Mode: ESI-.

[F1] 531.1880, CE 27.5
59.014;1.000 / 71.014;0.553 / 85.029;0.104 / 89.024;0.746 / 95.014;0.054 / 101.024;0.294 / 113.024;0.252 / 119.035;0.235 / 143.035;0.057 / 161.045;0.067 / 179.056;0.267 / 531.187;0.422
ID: Formula candidates: C27H31O11- 0.88. If right, neutral C27H32O11, [M-H]-. Under C27H31O11-: fragments: 179.056 C6H11O6-, 161.045 C6H9O5-, 143.035 C6H7O4-, 119.035 C4H7O4-, 113.024 C5H5O3-, 101.024 C4H5O3-, 95.014 C5H3O2-, 89.024 C3H5O3-, 85.029 C4H5O2-, 71.014 C3H3O2-, 59.014 C2H3O2-.

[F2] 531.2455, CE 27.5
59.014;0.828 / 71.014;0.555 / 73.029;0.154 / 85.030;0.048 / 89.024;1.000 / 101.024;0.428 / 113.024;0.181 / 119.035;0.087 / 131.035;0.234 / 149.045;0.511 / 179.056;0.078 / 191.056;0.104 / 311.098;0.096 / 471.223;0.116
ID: Best ion formula, uncertain: C25H39O12-. Estimated probability 0.81.
Peak formulas, by exact mass: 471.223: C23H35O10- | 311.098: C11H19O10- | 191.056: C7H11O6- | 179.056: C6H11O6- | 149.045: C5H9O5- | 131.035: C5H7O4- | 119.035: C4H7O4- | 113.024: C5H5O3- | 101.024: C4H5O3- | 89.024: C3H5O3- | 85.030: C4H5O2- | 73.029: C3H5O2- | 71.014: C3H3O2- | 59.014: C2H3O2-

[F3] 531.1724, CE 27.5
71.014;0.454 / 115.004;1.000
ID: By mass alone: 115.004 C4H3O4-, 71.014 C3H3O2-.

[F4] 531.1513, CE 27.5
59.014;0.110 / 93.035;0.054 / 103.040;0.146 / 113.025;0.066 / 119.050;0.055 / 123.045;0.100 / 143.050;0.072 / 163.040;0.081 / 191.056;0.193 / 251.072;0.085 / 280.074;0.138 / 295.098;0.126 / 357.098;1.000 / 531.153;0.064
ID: Formula candidates: C26H27O12- 0.79; C27H31O7S2- 0.13. If right, neutral C26H28O12, [M-H]-. Under C26H27O12-: peaks explained: 357.098 C19H17O7-, 295.098 C18H15O4-, 251.072 C16H11O3-, 191.056 C7H11O6-, 163.040 C9H7O3-, 143.050 C10H7O-, 123.045 C7H7O2-, 119.050 C8H7O-, 113.025 C5H5O3-, 103.040 C4H7O3-, 93.035 C6H5O-, 59.014 C2H3O2-.

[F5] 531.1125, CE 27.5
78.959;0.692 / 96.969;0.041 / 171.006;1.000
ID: Formula candidates: C18H28O16P- 0.74; C29H25O6P2- 0.22. Under C18H28O16P-: assigned ions: 171.006 C3H8O6P-, 96.969 H2O4P-, 78.959 O3P-.

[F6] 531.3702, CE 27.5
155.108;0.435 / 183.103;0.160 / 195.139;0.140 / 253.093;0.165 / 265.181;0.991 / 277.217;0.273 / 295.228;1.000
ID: Best ion formula, uncertain: C32H51O6-. Estimated probability 0.82.
Peak formulas, by exact mass: 295.228: C18H31O3- | 277.217: C18H29O2- | 265.181: C16H25O3- | 195.139: C12H19O2- | 183.103: C10H15O3- | 155.108: C9H15O2-

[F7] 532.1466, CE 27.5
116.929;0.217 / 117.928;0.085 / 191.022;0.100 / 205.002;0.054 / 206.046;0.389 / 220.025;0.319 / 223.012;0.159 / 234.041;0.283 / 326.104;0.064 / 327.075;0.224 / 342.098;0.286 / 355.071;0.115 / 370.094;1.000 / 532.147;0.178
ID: Formula candidates: C25H26NO12- 0.86. If right, neutral C25H27NO12, [M-H]-. Under C25H26NO12-: fragment formulas: 370.094 C19H16NO7-, 342.098 C18H16NO6-, 326.104 C18H16NO5-, 234.041 C11H8NO5-, 220.025 C10H6NO5-, 206.046 C10H8NO4-. Neutral losses: C6H10O5 to 370.094.

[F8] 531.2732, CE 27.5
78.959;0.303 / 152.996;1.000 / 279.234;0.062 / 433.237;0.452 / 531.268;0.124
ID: Best ion formula, uncertain: C26H44O9P-. Estimated probability 0.77.
Candidates for C24H41O7P [M+CH3COO]-, with the chance of each: O=C(CCCCCCCCCCCCCCc1ccccc1)OCC(O)COP(=O)(O)O, p=19% | other, p=81%
Peak formulas, by exact mass: 531.268: precursor | 433.237: C21H38O7P- | 279.234: C18H31O2- | 152.996: C3H6O5P- | 78.959: O3P-

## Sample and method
Study organism: Coptis chinensis
Instrument: Q Exactive
Study: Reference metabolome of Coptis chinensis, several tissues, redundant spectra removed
